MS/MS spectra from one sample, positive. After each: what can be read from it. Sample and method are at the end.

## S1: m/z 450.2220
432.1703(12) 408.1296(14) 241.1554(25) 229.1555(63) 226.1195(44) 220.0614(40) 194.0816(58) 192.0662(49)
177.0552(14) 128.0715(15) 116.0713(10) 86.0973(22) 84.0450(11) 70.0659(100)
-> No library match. No confident formula. Fragments with one fitting formula: 128.0715 C6H10NO2+, 116.0713 C5H10NO2+, 86.0973 C5H12N+, 84.0450 C4H6NO+, 70.0659 C4H8N+. Often a marker: 86.0973 (leucine or isoleucine immonium), 70.0659 (proline immonium); isomers are possible. RT = 7.8 min

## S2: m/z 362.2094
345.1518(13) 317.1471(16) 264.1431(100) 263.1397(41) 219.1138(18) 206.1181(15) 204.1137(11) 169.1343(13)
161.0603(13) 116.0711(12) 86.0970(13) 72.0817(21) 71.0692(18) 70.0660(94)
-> Ion formula probably C16H30N3O6+. What was isolated is the M+2 isotope of that ion. RT = 7.8 min

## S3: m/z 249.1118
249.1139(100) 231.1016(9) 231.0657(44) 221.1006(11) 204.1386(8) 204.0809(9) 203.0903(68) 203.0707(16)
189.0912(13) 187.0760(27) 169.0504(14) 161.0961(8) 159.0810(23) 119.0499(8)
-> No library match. No confident formula. Neutral losses: H2O to 231.1016, C2H6O to 203.0707, C2H4O2 to 189.0912. Fragments with one fitting formula: 169.0504 C8H9O4+. RT = 7.8 min

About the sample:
Source given for the study: cereal vinegar sediment (food)
Acquired on: Q Exactive HF-X
Study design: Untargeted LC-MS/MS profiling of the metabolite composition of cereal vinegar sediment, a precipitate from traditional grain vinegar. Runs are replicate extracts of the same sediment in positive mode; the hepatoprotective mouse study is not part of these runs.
Extract: 80% methanol
Material: cereal vinegar sediment
Method: positive mode, HSS T3, Q Exactive HF-X
Dataset: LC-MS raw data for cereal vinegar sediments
